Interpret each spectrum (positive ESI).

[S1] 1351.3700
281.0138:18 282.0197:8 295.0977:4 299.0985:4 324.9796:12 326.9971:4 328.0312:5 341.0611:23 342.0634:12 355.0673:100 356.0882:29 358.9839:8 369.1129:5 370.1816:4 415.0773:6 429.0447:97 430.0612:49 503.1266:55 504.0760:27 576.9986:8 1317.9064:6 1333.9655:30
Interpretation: Reads as siloxane background ion. This scan alone may not settle the call. Elutes at 1590 s.

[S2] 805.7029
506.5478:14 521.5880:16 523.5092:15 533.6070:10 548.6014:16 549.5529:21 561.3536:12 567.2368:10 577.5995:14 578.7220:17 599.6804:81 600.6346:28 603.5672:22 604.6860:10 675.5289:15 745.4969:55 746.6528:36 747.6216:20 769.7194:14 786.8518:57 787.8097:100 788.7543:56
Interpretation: Best ion formula, uncertain: C49H93N2O6+. Another ion of the same compound would help confirm this. Elutes at 1570 s.

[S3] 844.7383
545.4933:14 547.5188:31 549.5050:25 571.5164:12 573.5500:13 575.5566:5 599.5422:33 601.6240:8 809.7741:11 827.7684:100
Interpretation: Ion formula C53H98NO6+; adduct and structure open. This scan alone may not settle the call. Elutes at 1615 s.

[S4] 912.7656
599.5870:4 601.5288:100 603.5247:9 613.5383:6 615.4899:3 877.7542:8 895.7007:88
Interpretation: Best ion formula, uncertain: C57H102NO7+. This scan alone may not settle the call. Elutes at 1587 s.
Annotated peaks: 613.5383 C37H73O6+

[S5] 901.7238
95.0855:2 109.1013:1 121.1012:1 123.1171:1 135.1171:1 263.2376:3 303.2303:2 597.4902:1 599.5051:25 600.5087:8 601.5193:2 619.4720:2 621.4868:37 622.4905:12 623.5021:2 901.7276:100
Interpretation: Best ion formula, uncertain: C57H98NaO6+. Elutes at 1616 s.
Annotated peaks: 901.7276 C57H98NaO6+ (precursor) | 599.5051 C39H67O4+ | 303.2303 C18H32NaO2+ | 263.2376 C18H31O+ | 95.0855 C7H11+

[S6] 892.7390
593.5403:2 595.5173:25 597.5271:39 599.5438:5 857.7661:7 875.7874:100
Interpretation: Best ion formula, uncertain: C57H98NO6+. Much of the strong signal is not assigned to this ion. Elutes at 1563 s.

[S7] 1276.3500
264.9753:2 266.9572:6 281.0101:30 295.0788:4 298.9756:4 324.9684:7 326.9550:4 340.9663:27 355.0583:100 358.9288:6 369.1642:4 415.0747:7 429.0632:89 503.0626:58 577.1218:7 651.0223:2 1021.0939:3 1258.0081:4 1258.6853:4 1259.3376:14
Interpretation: Reads as siloxane background ion. This scan alone may not settle the call. Elutes at 1572 s.

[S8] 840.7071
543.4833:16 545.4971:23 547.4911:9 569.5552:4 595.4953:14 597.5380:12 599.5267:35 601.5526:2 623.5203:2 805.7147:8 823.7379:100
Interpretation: Ion formula C53H94NO6+; adduct and structure open. This scan alone may not settle the call. Much of the strong signal is not assigned to this ion. Elutes at 1557 s.

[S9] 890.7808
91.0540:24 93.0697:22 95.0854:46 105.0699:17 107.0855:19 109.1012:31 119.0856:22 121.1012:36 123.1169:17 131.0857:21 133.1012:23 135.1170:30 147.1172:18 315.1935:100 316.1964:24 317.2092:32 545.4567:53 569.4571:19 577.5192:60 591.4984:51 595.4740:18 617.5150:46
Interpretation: Ion formula C55H104NO7+; adduct and structure open. Likely class: Glycerolipids. Elutes at 1558 s.
Annotated peaks: 617.5150 C39H69O5+ | 591.4984 C37H67O5+ | 577.5192 C37H69O4+ | 545.4567 C35H61O4+ | 147.1172 C11H15+ | 135.1170 C10H15+ | 133.1012 C10H13+ | 131.0857 C10H11+ | 123.1169 C9H15+ | 121.1012 C9H13+ | 119.0856 C9H11+ | 109.1012 C8H13+ | 107.0855 C8H11+ | 105.0699 C8H9+ | 95.0854 C7H11+ | 93.0697 C7H9+ | 91.0540 C7H7+

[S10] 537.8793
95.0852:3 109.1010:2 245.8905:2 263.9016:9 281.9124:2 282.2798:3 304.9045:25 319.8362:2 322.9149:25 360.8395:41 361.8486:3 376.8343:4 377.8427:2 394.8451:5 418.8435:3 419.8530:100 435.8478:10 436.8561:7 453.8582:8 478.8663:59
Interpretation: Reads as inorganic or metal-containing ion. Elutes at 1581 s.

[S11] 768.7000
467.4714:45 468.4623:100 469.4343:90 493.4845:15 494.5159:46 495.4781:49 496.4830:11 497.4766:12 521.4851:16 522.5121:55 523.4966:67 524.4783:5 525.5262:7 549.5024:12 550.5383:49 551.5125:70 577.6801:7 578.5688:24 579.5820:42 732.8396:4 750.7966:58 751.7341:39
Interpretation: Best ion formula, uncertain: C47H92NO6+. The selected precursor is its M+2 isotope peak. Elutes at 1601 s.

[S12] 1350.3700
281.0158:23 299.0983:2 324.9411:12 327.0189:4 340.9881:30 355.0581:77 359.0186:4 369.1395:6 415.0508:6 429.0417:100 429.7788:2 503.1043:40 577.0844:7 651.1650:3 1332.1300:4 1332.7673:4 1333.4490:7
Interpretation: Reads as siloxane background ion. This scan alone may not settle the call. Elutes at 1592 s.

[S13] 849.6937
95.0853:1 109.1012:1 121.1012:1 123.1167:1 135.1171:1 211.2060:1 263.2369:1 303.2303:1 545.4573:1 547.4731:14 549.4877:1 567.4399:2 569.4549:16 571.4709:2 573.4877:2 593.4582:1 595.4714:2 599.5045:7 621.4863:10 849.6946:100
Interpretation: Best ion formula, uncertain: C53H94NaO6+. Elutes at 1611 s.
Annotated peaks: 849.6946 C53H94NaO6+ (precursor) | 621.4863 C39H66NaO4+ | 547.4731 C35H63O4+ | 303.2303 C18H32NaO2+ | 263.2369 C18H31O+ | 211.2060 C14H27O+ | 123.1167 C9H15+ | 109.1012 C8H13+ | 95.0853 C7H11+

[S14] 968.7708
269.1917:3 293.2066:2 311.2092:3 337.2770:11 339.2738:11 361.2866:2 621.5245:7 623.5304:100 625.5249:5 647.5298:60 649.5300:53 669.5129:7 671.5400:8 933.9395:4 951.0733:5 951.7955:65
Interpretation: Best ion formula, uncertain: C63H102NO6+. This scan alone may not settle the call. Elutes at 1588 s.
Annotated peaks: 671.5400 C46H71O3+ | 649.5300 C39H71NO6+• | 647.5298 C43H69NO3+• | 623.5304 C41H69NO3+• | 621.5245 C42H69O3+ | 337.2770 C24H35N+•

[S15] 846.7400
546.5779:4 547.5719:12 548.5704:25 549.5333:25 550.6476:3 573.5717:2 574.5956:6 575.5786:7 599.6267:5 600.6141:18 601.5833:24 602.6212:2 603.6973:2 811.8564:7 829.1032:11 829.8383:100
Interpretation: Best ion formula, uncertain: C53H98NO6+. The selected precursor is its M+2 isotope peak. Elutes at 1609 s.

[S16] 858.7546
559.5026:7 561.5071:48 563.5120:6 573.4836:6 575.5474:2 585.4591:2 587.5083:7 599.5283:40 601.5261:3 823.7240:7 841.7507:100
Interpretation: Best ion formula, uncertain: C54H100NO6+. Elutes at 1626 s.
Annotated peaks: 841.7507 C54H99NO5+• | 599.5283 C39H69NO3+• | 561.5071 C33H69O6+

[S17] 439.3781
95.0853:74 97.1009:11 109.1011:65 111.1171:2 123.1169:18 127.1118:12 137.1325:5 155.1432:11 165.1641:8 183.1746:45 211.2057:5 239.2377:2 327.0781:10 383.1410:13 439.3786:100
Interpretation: Best ion formula, uncertain: C27H51O4+. May be an in-source fragment. Elutes at 1564 s.
Annotated peaks: 439.3786 C27H51O4+ (precursor) | 211.2057 C14H27O+ | 183.1746 C12H23O+ | 165.1641 C12H21+ | 155.1432 C10H19O+ | 137.1325 C10H17+ | 127.1118 C8H15O+ | 123.1169 C9H15+ | 109.1011 C8H13+ | 97.1009 C7H13+ | 95.0853 C7H11+

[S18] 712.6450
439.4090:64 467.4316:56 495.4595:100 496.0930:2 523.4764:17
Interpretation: Best ion formula, uncertain: C43H86NO6+. Elutes at 1561 s.

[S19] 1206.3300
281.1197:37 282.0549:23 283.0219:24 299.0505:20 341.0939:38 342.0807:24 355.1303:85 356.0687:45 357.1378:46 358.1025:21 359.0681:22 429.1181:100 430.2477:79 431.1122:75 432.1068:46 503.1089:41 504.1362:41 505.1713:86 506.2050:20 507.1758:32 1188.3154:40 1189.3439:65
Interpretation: Reads as siloxane background ion. This scan alone may not settle the call. Elutes at 1555 s.

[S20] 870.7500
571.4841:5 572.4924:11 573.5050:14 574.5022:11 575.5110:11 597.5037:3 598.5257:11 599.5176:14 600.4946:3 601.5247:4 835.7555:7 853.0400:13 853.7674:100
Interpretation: Best ion formula, uncertain: C55H98NO6+. The selected precursor is its M+2 isotope peak. Elutes at 1587 s.

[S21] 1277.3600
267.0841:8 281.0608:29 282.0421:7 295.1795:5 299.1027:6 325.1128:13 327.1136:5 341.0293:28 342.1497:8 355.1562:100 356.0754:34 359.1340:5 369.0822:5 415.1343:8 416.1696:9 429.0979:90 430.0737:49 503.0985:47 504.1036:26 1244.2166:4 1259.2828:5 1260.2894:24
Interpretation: Reads as siloxane background ion. This scan alone may not settle the call. Elutes at 1572 s.

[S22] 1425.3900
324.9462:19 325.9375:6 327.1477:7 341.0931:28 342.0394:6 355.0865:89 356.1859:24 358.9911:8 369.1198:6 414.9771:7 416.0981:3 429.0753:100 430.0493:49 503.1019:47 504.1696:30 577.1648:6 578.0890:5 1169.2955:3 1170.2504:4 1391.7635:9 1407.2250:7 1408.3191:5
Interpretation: Reads as siloxane background ion. This scan alone may not settle the call. Elutes at 1606 s.

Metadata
Acquired on: LTQ Velos ETD
Sample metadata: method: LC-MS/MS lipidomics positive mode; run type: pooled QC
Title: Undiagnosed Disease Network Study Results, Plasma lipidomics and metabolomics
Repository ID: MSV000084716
